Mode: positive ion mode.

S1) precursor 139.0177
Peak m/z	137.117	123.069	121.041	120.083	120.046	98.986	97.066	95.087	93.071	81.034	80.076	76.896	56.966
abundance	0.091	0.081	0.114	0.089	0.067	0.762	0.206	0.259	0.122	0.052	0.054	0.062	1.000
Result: Reads as calcium adduct ion (CaC4H7N2O+). This scan alone may not settle the call. Confidence 0.90. It comes off at 350 s.

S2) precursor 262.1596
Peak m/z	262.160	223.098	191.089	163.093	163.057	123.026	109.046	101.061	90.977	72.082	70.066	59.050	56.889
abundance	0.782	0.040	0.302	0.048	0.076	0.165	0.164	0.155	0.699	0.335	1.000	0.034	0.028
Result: Fragments with one fitting formula: 101.061 C5H9O2+, 72.082 C4H10N+, 70.066 C4H8N+. Formula: undetermined. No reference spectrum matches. It comes off at 352 s.

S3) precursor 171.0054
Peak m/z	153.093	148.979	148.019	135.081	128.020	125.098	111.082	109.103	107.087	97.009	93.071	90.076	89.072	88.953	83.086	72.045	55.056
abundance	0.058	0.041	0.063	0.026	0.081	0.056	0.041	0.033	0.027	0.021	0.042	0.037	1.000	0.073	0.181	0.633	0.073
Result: Formula: undetermined. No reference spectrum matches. It comes off at 359 s.

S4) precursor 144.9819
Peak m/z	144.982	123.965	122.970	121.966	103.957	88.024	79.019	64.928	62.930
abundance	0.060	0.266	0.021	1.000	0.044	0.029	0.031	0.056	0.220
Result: Reads as inorganic or metal-containing ion. Confidence 0.80. It comes off at 361 s.

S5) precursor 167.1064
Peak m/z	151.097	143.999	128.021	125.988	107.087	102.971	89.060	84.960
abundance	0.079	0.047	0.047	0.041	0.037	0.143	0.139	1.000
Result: Best ion formula, uncertain: C10H15O2+. May be an in-source fragment. Some main peaks are unassigned, so the spectrum may be mixed. It comes off at 357 s.

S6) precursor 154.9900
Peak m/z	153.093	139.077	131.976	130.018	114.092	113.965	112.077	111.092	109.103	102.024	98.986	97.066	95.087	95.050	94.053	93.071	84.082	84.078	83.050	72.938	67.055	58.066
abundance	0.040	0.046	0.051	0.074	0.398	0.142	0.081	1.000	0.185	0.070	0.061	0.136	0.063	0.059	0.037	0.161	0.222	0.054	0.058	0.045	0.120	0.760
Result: Formula: undetermined. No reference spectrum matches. It comes off at 356 s.

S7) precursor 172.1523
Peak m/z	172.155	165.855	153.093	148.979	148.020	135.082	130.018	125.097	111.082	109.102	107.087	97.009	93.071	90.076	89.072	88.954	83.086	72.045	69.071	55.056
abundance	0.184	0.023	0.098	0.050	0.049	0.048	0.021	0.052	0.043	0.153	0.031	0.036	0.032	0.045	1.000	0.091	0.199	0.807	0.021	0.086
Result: C9H19N2O+; most likely C9H18N2O as [M+H]+. No structure assigned. What was isolated is the M+1 isotope of that ion. Confidence 0.88. It comes off at 351 s.

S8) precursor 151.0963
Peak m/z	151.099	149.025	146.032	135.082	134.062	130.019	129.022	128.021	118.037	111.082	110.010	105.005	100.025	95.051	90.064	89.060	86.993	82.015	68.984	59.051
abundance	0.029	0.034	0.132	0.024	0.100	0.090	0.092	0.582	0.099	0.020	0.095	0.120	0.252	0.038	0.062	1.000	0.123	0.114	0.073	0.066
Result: Likely Triethylene glycol, OCCOCCOCCO (C6H14O4, [M+H]+). It comes off at 351 s.

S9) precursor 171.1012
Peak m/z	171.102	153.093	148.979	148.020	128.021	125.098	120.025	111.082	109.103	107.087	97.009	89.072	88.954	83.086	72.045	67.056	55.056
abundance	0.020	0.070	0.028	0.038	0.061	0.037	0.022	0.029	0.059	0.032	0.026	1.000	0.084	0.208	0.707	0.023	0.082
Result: The ion is C9H15O3+. Another ion of the same compound would help confirm this. It comes off at 354 s.

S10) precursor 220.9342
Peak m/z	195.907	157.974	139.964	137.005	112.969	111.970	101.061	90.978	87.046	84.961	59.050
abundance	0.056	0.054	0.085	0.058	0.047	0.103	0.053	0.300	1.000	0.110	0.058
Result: Formula: undetermined. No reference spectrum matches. It comes off at 357 s.

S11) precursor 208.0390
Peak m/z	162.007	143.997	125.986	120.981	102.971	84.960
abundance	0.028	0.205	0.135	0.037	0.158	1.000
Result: Reads as calcium adduct ion (CaC7H10N3O2+). Confidence 0.80. It comes off at 358 s.

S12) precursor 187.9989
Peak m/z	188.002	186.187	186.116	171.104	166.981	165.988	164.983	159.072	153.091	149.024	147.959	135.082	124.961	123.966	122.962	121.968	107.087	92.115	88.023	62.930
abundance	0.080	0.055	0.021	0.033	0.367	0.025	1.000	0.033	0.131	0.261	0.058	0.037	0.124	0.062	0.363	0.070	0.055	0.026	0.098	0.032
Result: Reads as inorganic or metal-containing ion. Confidence 0.80. It comes off at 355 s.

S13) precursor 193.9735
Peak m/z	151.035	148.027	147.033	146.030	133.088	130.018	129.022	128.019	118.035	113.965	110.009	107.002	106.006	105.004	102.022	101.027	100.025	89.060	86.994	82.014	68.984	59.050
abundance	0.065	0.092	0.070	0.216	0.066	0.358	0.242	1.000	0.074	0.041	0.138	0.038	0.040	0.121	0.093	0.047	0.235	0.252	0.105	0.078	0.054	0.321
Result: Formula: undetermined. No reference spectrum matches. It comes off at 352 s.

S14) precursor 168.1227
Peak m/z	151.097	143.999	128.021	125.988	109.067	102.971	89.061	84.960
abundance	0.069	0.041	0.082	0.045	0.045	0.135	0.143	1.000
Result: The ion is C6H18NO4+. Some main peaks are unassigned, so the spectrum may be mixed. It comes off at 352 s.

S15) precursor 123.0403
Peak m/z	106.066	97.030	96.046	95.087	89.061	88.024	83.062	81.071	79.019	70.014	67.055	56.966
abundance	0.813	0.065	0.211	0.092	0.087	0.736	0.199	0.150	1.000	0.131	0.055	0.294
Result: Formula: undetermined. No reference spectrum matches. It comes off at 354 s.

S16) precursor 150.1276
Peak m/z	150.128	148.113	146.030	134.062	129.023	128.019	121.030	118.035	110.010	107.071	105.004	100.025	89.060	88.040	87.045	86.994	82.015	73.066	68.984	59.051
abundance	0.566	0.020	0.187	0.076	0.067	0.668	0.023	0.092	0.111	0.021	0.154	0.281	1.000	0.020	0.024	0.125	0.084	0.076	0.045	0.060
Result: Formula: undetermined. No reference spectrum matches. It comes off at 360 s.

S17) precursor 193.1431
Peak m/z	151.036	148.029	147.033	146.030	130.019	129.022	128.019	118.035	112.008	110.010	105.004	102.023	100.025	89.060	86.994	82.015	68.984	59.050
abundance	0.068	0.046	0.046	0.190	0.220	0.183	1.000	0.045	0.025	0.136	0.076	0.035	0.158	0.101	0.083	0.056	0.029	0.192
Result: Best ion formula, uncertain: C12H18NO+. What was isolated is the M+1 isotope of that ion. It comes off at 356 s.

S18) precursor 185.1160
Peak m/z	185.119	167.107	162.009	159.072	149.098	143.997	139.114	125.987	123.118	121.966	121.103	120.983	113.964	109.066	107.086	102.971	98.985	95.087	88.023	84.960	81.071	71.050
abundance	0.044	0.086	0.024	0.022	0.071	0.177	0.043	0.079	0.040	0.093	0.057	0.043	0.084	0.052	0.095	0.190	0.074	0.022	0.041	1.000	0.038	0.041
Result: Best ion formula, uncertain: C10H17O3+. The call may need more than this one scan. Some main peaks are unassigned, so the spectrum may be mixed. It comes off at 360 s.

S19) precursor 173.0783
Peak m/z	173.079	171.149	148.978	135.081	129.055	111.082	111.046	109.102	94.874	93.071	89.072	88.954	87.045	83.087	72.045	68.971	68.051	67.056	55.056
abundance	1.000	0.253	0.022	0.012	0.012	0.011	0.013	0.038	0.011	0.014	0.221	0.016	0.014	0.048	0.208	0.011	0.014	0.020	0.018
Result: Best ion formula, uncertain: C6H14NaO4+. The call may need more than this one scan. It comes off at 358 s.

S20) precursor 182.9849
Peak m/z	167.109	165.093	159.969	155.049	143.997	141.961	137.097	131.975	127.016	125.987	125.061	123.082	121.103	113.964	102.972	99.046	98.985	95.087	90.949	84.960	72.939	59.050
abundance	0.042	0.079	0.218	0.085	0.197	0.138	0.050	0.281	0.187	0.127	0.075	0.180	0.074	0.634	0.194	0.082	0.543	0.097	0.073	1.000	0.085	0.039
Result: Formula: undetermined. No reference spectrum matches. It comes off at 354 s.

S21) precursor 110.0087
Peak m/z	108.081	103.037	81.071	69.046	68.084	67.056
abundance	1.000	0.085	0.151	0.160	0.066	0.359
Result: Formula: undetermined. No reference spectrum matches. It comes off at 359 s.

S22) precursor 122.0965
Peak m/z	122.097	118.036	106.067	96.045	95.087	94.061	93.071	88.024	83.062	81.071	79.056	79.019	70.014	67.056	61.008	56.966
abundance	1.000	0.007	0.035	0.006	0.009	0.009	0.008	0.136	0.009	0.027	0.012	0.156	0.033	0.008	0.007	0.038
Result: C8H12N+; most likely C8H11N as [M+H]+. No structure assigned. It comes off at 359 s.

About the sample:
Study organism: Law enforcement seizures, Powder
Material: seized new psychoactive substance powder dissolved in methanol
Extract: methanol
Dataset: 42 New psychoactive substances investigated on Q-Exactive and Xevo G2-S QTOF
